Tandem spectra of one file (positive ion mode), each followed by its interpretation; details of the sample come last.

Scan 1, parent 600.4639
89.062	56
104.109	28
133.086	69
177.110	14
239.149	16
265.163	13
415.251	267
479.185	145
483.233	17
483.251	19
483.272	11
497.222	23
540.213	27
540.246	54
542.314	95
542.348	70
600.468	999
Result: The ion is C30H66NO10+. This scan alone may not settle the call. RT = 1.4 min

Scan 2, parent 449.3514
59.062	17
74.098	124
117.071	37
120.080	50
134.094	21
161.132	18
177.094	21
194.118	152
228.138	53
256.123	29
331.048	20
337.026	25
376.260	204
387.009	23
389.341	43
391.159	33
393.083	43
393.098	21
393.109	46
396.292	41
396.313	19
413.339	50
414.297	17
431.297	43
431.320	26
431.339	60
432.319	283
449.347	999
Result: Small ions: 117.071 C9H9+, 74.098 C4H12N+, 59.062 C2H7N2+. RT = 0.8 min

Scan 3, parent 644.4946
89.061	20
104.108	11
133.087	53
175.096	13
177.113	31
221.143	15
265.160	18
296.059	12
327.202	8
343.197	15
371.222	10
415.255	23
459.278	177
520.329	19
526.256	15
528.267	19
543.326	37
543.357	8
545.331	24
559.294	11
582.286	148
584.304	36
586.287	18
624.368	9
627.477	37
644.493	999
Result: Likely formula C32H66O11 ([M+NH4]+, ion C32H70NO11+). RT = 1.4 min

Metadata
Organism: Homo sapiens
Run details: clinical group: healthy control; material: fasted plasma; method: positive mode QTOF
Study: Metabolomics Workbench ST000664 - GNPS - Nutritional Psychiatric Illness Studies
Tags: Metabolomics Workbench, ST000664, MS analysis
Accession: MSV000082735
